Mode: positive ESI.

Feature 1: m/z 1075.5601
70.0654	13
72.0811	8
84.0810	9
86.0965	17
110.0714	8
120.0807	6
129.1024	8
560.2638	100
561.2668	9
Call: Small ions: 120.0807 C8H10N+, 110.0714 C5H8N3+, 86.0965 C5H12N+, 84.0810 C5H10N+, 72.0811 C4H10N+, 70.0654 C4H8N+. Often a marker: 86.0965 (leucine or isoleucine immonium); isomers are possible. Retention time: 253 s.

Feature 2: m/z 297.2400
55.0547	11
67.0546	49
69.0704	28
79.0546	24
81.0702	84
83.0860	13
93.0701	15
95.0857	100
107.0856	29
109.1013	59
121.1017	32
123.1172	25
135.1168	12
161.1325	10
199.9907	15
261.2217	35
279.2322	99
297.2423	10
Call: Small ions: 95.0857 C7H11+, 93.0701 C7H9+, 83.0860 C6H11+, 81.0702 C6H9+, 79.0546 C6H7+, 69.0704 C5H9+, 67.0546 C5H7+, 55.0547 C4H7+. Retention time: 258 s.

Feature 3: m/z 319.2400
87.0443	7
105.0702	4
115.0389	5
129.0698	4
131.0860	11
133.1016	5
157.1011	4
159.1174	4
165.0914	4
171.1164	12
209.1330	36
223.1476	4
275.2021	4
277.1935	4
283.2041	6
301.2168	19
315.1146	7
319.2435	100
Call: Neutral losses: C3H6 to 277.1935. Small ions: 171.1164 C13H15+, 159.1174 C12H15+, 157.1011 C12H13+, 133.1016 C10H13+, 131.0860 C10H11+, 129.0698 C10H9+, 115.0389 C5H7O3+, 105.0702 C8H9+, 87.0443 C4H7O2+. Retention time: 260 s.

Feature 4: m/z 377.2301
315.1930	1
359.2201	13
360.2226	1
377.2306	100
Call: Tentatively dinoprost, CCCCCC(O)C=CC1C(O)CC(O)C1CC=CCCCC(=O)O (C20H34O5, [M+Na]+). Estimated probability 0.65. Retention time: 261 s.
Peaks: 315.1930: C18H28NaO3+ (loss of C2H6O2) | 359.2201: C20H32NaO4+ (loss of H2O) | 377.2306: C20H34NaO5+ precursor
Possible structures for C20H34O5 [M+Na]+ (probability): dinoprost, CCCCCC(O)C=CC1C(O)CC(O)C1CC=CCCCC(=O)O, p=0.65 | 5-F2c-IsoP, CCCCCC=CCC1C(O)CC(O)C1C=CC(O)CCCC(=O)O, p=0.08 | CCC(O)C=CC1C(O)CC(O)C1CC=CCCCCCCC(=O)O, p=0.05 | 11-epi-8-F2t-IsoP, CCCCCC1C(O)CC(O)C1C=CC(O)CC=CCCCC(=O)O, p=0.05 | CCCCCC=CCC(O)C=CC1C(O)CC(O)C1CCCC(=O)O, p=0.04 | not listed, p=0.13

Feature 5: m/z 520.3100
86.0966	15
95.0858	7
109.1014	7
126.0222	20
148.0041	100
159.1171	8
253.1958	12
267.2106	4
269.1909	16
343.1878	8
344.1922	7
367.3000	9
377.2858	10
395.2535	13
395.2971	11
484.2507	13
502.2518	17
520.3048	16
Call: Small ions: 159.1171 C12H15+, 109.1014 C8H13+, 95.0858 C7H11+, 86.0966 C5H12N+. Retention time: 261 s.

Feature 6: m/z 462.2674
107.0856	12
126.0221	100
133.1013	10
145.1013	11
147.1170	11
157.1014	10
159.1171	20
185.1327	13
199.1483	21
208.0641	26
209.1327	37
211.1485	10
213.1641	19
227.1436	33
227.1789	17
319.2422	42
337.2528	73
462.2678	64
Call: Tentative composition C26H40NO4S+. Estimated probability 0.64. Retention time: 263 s.
Peaks: 107.0856: C8H11+ | 126.0221: C2H8NO3S+ | 133.1013: C10H13+ | 145.1013: C11H13+ | 147.1170: C11H15+ | 157.1014: C12H13+ | 159.1171: C12H15+ | 185.1327: C14H17+ | 199.1483: C15H19+ | 208.0641: C7H14NO4S+ | 209.1327: C16H17+ | 211.1485: C16H19+ | 213.1641: C16H21+ | 227.1436: C16H19O+ | 227.1789: C17H23+ | 319.2422: C24H31+ (loss of C2H9NO4S) | 337.2528: C24H33O+ (loss of C2H7NO3S) | 462.2678: C26H40NO4S+ precursor

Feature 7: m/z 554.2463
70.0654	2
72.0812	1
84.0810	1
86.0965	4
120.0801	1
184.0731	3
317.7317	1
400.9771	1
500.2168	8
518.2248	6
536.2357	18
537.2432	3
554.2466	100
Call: Neutral losses: H2O to 536.2357, 2 H2O to 518.2248, 3 H2O to 500.2168. Small ions: 86.0965 C5H12N+, 84.0810 C5H10N+, 72.0812 C4H10N+, 70.0654 C4H8N+. Ranked ion formulas (unconfirmed): C27H37N3NaO8+ (score 0.27, explains 82%); C30H34F2N3O5+ (score 0.17, explains 85%); C27H35F3N3O6+ (score 0.11, explains 85%). Retention time: 263 s.

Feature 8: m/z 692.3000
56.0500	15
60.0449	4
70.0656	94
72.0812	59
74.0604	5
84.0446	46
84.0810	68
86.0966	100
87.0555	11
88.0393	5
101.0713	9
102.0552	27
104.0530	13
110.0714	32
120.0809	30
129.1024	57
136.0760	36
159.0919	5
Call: Small ions: 159.0919 C10H11N2+, 136.0760 C8H10NO+, 120.0809 C8H10N+, 110.0714 C5H8N3+, 102.0552 C4H8NO2+, 101.0713 C4H9N2O+, 87.0555 C3H7N2O+, 86.0966 C5H12N+, 84.0810 C5H10N+, 84.0446 C4H6NO+, 74.0604 C3H8NO+, 72.0812 C4H10N+, 70.0656 C4H8N+, 56.0500 C3H6N+. Often a marker: 136.0760 (tyrosine immonium), 120.0809 (phenylalanine immonium), 110.0714 (histidine immonium); isomers are possible. Ranked ion formulas (unconfirmed): C37H46N3O8S+ (score 0.09, explains 98%). Retention time: 266 s.

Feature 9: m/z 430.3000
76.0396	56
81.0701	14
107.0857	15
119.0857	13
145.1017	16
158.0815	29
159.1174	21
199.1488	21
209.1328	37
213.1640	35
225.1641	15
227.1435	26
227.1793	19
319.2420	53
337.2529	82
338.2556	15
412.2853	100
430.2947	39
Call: Small ions: 159.1174 C12H15+, 158.0815 C7H12NO3+, 145.1017 C11H13+, 119.0857 C9H11+, 107.0857 C8H11+, 81.0701 C6H9+, 76.0396 C2H6NO2+. Retention time: 267 s.

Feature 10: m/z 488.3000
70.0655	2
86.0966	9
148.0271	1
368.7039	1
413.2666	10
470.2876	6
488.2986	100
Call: Likely glycocholic acid, CC(CCC(=O)NCC(=O)O)C1CCC2C3C(O)CC4CC(O)CCC4(C)C3CC(O)C12C or a close isomer (C26H43NO6, [M+Na]+). Class: Steroids and steroid derivatives. Estimated probability 0.81. Retention time: 267 s.
Peaks: 70.0655: C4H8N+ | 86.0966: C5H12N+ | 413.2666: C24H38NaO4+ (loss of C2H5NO2) | 470.2876: C26H41NNaO5+ (loss of H2O) | 488.2986: C26H43NNaO6+ precursor

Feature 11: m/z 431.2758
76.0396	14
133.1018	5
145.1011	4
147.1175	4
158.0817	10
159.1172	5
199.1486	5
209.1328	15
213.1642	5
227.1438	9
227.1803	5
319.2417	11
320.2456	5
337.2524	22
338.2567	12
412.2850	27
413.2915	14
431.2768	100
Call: Tentative composition C24H40NaO5+. Estimated probability 0.75. Retention time: 268 s.
Peaks: 133.1018: C10H13+ | 145.1011: C11H13+ | 147.1175: C11H15+ | 159.1172: C12H15+ | 199.1486: C15H19+ | 209.1328: C16H17+ | 213.1642: C16H21+ | 227.1438: C16H19O+ | 227.1803: C17H23+ | 337.2524: C24H33O+ (loss of H7NaO4) | 431.2768: C24H40NaO5+ precursor

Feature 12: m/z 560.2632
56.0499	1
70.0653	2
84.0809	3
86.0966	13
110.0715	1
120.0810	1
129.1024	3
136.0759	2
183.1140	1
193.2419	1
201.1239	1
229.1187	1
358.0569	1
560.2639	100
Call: Small ions: 136.0759 C8H10NO+, 120.0810 C8H10N+, 110.0715 C5H8N3+, 86.0966 C5H12N+, 84.0809 C5H10N+, 70.0653 C4H8N+. Often a marker: 136.0759 (tyrosine immonium), 86.0966 (leucine or isoleucine immonium), 84.0809 (lysine or pipecolate immonium); isomers are possible. Retention time: 271 s.

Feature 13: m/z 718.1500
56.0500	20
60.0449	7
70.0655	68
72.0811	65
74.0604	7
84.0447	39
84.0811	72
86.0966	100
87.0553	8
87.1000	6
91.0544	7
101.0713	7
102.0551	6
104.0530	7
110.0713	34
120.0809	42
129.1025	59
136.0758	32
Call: Small ions: 136.0758 C8H10NO+, 120.0809 C8H10N+, 110.0713 C5H8N3+, 102.0551 C4H8NO2+, 101.0713 C4H9N2O+, 91.0544 C7H7+, 87.0553 C3H7N2O+, 86.0966 C5H12N+, 84.0811 C5H10N+, 84.0447 C4H6NO+, 74.0604 C3H8NO+, 72.0811 C4H10N+, 70.0655 C4H8N+, 60.0449 C2H6NO+, 56.0500 C3H6N+. Often a marker: 136.0758 (tyrosine immonium), 120.0809 (phenylalanine immonium), 110.0713 (histidine immonium); isomers are possible. Retention time: 272 s.

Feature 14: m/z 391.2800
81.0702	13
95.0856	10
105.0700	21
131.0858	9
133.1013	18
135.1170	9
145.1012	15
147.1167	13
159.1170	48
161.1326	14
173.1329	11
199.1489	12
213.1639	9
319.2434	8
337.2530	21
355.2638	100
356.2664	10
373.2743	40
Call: Small ions: 173.1329 C13H17+, 161.1326 C12H17+, 159.1170 C12H15+, 147.1167 C11H15+, 145.1012 C11H13+, 135.1170 C10H15+, 133.1013 C10H13+, 131.0858 C10H11+, 105.0700 C8H9+, 95.0856 C7H11+, 81.0702 C6H9+. Retention time: 276 s.

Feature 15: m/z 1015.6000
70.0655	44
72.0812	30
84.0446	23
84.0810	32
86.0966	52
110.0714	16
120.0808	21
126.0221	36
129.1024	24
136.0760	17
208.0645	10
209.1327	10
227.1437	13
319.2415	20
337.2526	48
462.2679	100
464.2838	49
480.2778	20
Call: Small ions: 136.0760 C8H10NO+, 120.0808 C8H10N+, 110.0714 C5H8N3+, 86.0966 C5H12N+, 84.0810 C5H10N+, 84.0446 C4H6NO+, 72.0812 C4H10N+, 70.0655 C4H8N+. Often a marker: 136.0760 (tyrosine immonium), 120.0808 (phenylalanine immonium), 110.0714 (histidine immonium); isomers are possible. Retention time: 279 s.

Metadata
Source: Mus musculus
MS platform: Q Exactive
Material: duodenum
Extract: methanol-water (1:1)
Method: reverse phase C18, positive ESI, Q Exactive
Study: ABX 3D Mouse Plates 1-16
